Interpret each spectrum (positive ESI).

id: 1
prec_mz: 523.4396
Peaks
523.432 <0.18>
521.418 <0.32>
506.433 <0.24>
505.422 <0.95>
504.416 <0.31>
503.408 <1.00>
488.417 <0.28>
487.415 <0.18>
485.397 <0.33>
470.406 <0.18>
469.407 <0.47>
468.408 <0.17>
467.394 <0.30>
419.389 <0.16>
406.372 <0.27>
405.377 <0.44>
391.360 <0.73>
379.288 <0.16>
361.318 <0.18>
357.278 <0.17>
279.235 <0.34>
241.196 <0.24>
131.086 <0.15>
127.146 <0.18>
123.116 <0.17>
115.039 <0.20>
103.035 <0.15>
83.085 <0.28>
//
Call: Losses from the precursor: 2 H2O to 487.415, 3 H2O to 469.407. Best ion formula, uncertain: C32H59O5+. A better scan would help confirm this. Retention 338 s.

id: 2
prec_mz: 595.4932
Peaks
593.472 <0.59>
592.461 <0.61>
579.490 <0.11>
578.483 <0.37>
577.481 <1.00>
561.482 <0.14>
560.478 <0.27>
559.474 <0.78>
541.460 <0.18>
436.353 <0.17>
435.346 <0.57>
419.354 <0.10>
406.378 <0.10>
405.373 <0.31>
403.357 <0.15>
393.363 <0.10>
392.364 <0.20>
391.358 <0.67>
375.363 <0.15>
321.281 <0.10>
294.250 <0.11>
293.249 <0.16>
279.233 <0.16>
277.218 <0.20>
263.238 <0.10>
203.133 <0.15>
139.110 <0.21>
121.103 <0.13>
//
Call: Losses from the precursor: H2O to 577.481, 2 H2O to 559.474, 3 H2O to 541.460. Fragments: 577.481 C36H65O5+, 559.474 C36H63O4+. Best ion formula, uncertain: C36H67O6+. Retention 345 s.

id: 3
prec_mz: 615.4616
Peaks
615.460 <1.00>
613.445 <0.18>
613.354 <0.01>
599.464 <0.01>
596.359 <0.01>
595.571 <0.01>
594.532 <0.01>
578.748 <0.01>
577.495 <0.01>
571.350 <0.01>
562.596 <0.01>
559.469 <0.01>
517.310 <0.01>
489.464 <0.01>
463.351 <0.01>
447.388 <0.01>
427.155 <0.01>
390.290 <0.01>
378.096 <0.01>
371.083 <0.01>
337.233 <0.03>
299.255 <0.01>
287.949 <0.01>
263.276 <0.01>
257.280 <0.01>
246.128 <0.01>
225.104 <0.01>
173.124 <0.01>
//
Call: Best ion formula, uncertain: C36H64NaO6+. A better scan would help confirm this. Retention 333 s.

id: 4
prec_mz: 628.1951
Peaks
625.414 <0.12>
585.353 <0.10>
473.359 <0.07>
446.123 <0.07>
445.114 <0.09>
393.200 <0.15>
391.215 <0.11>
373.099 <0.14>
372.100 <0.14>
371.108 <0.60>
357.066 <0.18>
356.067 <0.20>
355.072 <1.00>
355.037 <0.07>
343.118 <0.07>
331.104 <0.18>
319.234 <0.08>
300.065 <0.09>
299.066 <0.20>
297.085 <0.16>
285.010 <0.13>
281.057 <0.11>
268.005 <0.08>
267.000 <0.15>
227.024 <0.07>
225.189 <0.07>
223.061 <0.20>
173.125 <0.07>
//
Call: Reads as siloxane background ion. A better scan would help confirm this. Retention 343 s.

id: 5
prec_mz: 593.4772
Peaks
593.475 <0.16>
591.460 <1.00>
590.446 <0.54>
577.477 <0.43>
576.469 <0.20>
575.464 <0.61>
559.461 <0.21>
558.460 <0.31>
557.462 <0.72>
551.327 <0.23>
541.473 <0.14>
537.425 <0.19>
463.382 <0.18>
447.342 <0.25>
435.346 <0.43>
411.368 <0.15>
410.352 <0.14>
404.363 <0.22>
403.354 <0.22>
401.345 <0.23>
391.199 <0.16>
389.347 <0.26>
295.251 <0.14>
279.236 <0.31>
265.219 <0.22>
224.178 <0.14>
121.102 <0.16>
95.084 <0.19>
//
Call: Losses from the precursor: H2O to 575.464. Best ion formula, uncertain: C36H65O6+. Retention 334 s.

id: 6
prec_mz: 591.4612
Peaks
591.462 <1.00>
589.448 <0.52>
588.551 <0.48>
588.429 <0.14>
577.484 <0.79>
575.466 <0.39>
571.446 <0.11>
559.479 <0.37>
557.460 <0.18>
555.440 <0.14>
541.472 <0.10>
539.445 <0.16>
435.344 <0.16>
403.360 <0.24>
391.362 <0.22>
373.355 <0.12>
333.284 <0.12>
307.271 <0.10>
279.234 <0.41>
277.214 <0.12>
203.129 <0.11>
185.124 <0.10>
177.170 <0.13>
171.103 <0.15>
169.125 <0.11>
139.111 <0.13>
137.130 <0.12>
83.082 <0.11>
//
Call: Losses from the precursor: 2 H2O to 555.440. Best ion formula, uncertain: C36H63O6+. A better scan would help confirm this. Retention 339 s.

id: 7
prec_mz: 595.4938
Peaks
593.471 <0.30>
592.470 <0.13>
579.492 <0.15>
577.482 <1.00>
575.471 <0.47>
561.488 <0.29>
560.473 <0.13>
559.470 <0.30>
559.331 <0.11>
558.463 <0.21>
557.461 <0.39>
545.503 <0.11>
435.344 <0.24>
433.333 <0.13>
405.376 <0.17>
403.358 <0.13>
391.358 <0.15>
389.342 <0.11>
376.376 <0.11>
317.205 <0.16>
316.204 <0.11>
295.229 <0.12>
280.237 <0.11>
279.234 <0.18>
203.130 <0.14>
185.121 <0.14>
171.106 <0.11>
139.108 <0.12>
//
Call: Losses from the precursor: H2O to 577.482, 2 H2O to 559.470. Best ion formula, uncertain: C36H67O6+. Retention 338 s.

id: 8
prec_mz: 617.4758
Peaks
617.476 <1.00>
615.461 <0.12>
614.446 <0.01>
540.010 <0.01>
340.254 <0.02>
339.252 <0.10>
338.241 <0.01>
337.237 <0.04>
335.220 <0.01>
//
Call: Likely formula C36H66O6 ([M+Na]+, ion C36H66NaO6+). Retention 344 s.

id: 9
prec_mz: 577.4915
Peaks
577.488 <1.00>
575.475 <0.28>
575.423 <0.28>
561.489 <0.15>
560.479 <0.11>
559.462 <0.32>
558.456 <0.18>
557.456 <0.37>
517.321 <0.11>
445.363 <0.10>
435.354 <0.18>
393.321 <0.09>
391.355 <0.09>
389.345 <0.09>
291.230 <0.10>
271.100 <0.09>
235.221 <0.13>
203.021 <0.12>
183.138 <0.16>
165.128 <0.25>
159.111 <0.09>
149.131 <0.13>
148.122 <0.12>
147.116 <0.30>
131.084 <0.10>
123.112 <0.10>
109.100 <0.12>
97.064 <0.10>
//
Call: By mass alone: 165.128 C11H17O+. No formula scored well. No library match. Retention 334 s.

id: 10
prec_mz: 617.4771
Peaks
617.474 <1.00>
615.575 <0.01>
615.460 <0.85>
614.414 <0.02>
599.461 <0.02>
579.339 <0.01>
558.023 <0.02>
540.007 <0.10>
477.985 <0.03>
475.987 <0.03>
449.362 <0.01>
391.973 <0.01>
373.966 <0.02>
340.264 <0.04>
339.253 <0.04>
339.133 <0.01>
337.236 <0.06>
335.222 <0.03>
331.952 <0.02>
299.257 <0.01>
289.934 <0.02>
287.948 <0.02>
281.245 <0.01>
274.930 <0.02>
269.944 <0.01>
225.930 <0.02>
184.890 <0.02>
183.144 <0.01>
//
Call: Best ion formula, uncertain: C36H66NaO6+. This ion alone may not settle the call. Retention 341 s.

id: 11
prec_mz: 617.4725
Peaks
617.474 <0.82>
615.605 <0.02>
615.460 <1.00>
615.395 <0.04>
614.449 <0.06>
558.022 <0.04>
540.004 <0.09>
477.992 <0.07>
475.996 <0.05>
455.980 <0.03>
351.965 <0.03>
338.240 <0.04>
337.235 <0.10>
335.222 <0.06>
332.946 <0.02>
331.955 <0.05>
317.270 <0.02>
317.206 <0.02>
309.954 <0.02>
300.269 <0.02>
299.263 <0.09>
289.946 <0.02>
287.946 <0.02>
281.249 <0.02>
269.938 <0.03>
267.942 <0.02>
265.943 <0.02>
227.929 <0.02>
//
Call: Best ion formula, uncertain: C36H66NaO6+. Retention 339 s.

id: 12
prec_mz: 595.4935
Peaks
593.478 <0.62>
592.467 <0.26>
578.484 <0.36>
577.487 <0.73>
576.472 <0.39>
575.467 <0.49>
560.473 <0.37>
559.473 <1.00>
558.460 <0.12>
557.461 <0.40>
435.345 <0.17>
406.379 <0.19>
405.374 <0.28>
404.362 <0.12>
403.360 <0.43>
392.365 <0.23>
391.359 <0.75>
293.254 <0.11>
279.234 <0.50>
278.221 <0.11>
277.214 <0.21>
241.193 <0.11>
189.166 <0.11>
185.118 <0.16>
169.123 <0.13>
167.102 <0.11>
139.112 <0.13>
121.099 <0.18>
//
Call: Losses from the precursor: 2 H2O to 559.473. Main product ions: 559.473 C36H63O4+, 435.345 C27H47O4+, 405.374 C27H49O2+, 391.359 C26H47O2+, 277.214 C18H29O2+, 121.099 C9H13+. Best ion formula, uncertain: C36H67O6+. Retention 342 s.

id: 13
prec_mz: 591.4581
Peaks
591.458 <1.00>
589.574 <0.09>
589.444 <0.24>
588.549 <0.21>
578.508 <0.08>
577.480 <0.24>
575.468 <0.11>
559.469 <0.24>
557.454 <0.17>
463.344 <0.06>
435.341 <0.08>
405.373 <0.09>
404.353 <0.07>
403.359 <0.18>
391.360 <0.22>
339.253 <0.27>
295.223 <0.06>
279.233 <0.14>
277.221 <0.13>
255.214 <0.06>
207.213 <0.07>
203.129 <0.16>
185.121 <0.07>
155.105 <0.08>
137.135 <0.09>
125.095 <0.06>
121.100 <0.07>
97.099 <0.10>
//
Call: Best ion formula, uncertain: C36H63O6+. A better scan would help confirm this. Retention 341 s.

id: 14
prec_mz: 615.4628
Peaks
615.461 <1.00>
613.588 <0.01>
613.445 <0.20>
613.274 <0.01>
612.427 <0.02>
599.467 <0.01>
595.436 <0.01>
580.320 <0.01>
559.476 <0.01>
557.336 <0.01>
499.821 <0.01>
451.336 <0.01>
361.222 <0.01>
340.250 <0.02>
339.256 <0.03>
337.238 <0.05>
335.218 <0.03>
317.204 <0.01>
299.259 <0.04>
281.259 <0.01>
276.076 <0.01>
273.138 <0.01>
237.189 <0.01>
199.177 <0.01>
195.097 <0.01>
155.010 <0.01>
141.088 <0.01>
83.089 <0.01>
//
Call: Best ion formula, uncertain: C38H63O6+. A better scan would help confirm this. Retention 334 s.

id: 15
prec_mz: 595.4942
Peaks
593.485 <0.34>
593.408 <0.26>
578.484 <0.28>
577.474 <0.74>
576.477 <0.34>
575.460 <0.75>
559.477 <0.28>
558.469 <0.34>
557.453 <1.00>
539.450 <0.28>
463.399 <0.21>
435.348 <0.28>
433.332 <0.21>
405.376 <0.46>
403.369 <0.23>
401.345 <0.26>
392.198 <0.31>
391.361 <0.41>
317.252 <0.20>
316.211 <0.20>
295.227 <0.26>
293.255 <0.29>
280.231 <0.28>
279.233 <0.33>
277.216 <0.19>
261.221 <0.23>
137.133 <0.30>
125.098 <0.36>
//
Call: Best ion formula, uncertain: C36H67O6+. A better scan would help confirm this. Retention 335 s.

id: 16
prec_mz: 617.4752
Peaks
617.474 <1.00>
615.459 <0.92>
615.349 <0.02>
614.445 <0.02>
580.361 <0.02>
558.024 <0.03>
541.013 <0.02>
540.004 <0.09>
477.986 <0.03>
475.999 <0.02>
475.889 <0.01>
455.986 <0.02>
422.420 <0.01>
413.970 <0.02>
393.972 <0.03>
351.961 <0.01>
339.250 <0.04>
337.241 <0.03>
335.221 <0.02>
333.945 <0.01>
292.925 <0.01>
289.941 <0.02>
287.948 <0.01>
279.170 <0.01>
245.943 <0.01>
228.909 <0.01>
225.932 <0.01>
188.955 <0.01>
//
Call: Best ion formula, uncertain: C36H66NaO6+. This ion alone may not settle the call. Retention 342 s.

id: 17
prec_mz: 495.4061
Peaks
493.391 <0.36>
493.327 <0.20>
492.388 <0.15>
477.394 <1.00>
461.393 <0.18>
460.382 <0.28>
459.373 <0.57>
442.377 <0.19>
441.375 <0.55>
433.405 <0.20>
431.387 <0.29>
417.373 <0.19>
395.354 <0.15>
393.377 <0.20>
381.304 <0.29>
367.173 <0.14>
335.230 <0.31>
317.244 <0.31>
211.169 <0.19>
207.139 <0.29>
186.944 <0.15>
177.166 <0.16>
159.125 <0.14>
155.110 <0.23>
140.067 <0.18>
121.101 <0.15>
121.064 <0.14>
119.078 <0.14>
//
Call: Losses from the precursor: H2O to 477.394, 3 H2O to 441.375, CH2O2 + H2O to 431.387. Assigned ions: 477.394 C30H53O4+, 441.375 C30H49O2+, 207.139 C13H19O2+. Best ion formula, uncertain: C30H55O5+. Some main peaks are unassigned, so the spectrum may be mixed. Retention 333 s.

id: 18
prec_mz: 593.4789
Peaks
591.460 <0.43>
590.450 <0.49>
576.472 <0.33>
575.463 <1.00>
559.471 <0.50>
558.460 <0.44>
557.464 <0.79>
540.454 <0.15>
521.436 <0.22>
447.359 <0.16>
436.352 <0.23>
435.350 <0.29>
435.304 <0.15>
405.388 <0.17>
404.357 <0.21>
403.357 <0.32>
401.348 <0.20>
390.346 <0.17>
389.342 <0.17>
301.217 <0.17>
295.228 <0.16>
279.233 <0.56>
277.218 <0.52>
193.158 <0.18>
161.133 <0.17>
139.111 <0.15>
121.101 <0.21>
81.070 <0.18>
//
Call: Losses from the precursor: H2O to 575.463. Best ion formula, uncertain: C36H65O6+. Retention 333 s.

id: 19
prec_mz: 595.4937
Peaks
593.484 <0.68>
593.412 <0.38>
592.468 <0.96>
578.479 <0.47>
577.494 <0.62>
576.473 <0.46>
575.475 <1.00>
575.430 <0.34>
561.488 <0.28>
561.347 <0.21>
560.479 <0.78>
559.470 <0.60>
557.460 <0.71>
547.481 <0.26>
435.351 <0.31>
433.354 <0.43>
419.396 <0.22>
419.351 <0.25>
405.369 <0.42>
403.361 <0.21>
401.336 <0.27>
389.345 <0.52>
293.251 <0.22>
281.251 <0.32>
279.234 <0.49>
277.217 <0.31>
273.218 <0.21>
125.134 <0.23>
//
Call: Losses from the precursor: 2 H2O to 559.470. Best ion formula, uncertain: C36H67O6+. A better scan would help confirm this. Retention 338 s.

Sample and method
Organism or sample type: Homo sapiens
Instrument: maXis
Study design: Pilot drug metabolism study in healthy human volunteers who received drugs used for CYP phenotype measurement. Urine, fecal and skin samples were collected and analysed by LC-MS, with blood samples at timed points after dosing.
Dataset: DrugMetabolism
